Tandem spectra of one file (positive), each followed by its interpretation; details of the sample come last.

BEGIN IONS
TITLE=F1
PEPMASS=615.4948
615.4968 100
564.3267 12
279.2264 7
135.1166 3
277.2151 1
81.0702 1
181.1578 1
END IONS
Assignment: Fragments with one fitting formula: 135.1166 C10H15+, 81.0702 C6H9+. No formula scored well. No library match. Retention 9.3 min.

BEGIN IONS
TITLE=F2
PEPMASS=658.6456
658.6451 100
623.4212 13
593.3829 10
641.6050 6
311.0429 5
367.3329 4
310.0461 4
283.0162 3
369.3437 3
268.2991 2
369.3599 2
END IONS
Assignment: Ion formula C42H85NNaO2+; adduct and structure open. Another ion of the same compound would help confirm this. Retention 9.3 min.

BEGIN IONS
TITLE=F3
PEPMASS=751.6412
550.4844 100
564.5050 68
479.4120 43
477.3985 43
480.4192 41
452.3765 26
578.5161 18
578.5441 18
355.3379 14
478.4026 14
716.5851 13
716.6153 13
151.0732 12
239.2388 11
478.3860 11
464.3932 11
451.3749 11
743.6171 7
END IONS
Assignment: Ion formula probably C53H83O2+. Another ion of the same compound would help confirm this. Retention 9.5 min.

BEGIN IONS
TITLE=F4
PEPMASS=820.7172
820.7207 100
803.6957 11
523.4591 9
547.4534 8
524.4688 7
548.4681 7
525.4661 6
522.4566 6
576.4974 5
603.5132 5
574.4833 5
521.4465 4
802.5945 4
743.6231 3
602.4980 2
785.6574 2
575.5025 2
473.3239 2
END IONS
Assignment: Losses from the precursor: NH3 to 803.6957. No formula scored well. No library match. Retention 9.7 min.

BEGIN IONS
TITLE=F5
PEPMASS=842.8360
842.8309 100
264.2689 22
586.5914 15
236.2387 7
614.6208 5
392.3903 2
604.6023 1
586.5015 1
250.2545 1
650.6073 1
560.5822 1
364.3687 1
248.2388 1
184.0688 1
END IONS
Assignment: A weak lead: Cer 56:3;O2, C56H107NO3, [M+H]+. Confidence 0.62. Retention 10.4 min.
Assigned peaks: 842.8309 precursor | 604.6023 C40H78NO2+ | 586.5914 C40H76NO+ | 392.3903 C26H50NO+ | 264.2689 C18H34N+ | 250.2545 C17H32N+ | 236.2387 C16H30N+

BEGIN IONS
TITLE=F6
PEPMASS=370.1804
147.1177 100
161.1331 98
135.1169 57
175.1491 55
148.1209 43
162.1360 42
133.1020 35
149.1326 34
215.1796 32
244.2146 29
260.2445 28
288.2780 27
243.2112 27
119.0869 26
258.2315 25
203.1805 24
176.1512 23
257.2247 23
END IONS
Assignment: Fragments with one fitting formula: 161.1331 C12H17+, 149.1326 C11H17+, 147.1177 C11H15+, 135.1169 C10H15+, 133.1020 C10H13+. No formula scored well. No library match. Retention 10.7 min.

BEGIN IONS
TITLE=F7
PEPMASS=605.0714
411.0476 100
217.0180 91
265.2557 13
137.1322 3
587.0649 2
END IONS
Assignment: Tentative formulas, best first: C17H27NaO20P+ (86% of fragment height). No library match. Retention 10.8 min.

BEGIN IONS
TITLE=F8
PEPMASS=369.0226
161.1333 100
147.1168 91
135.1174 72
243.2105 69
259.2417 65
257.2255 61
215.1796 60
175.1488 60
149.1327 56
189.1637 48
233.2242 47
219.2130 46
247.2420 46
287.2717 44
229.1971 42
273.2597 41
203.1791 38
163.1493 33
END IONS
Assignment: Fragments with one fitting formula: 163.1493 C12H19+, 161.1333 C12H17+, 149.1327 C11H17+, 147.1168 C11H15+, 135.1174 C10H15+. No formula scored well. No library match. Retention 10.9 min.

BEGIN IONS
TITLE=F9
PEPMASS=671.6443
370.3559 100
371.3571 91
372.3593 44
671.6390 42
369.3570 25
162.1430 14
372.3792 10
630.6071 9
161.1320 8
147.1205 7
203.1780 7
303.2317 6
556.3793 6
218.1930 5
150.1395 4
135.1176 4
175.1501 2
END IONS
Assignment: Ion formula probably C44H83N2O2+. Another ion of the same compound would help confirm this. Confidence 0.78. Retention 10.9 min.
Assigned peaks: 671.6390 precursor | 371.3571 C26H45N+• | 303.2317 C20H31O2+ | 161.1320 C12H17+ | 135.1176 C10H15+

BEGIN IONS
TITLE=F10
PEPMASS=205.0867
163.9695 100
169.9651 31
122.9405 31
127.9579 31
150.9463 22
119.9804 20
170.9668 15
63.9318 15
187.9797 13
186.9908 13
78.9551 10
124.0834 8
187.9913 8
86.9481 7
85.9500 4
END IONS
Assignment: Likely inorganic or metal-containing ion. Confidence 0.80. Retention 11.5 min.

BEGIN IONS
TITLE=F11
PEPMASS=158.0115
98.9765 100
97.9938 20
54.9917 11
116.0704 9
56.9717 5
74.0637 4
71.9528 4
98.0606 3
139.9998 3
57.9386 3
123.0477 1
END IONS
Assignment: Likely inorganic or metal-containing ion. Confidence 0.80. Retention 11.6 min.

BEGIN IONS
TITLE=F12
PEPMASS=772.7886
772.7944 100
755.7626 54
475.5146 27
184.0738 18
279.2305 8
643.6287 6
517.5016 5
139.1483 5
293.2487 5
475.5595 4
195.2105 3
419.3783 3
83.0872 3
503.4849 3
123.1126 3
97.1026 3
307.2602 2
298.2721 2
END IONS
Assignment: Losses from the precursor: NH3 to 755.7626. Fragments with one fitting formula: 139.1483 C10H19+. No formula scored well. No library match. Retention 11.7 min.

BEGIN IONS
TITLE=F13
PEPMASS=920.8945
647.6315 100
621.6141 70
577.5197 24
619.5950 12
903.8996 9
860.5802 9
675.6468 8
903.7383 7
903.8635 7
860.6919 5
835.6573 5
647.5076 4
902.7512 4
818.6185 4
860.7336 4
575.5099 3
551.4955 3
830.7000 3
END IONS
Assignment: No formula scored well. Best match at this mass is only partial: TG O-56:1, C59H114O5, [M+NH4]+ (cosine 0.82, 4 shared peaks). Retention 11.7 min.

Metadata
Organism: Homo sapiens
Material: plasma
Method: QTOF positive mode
Data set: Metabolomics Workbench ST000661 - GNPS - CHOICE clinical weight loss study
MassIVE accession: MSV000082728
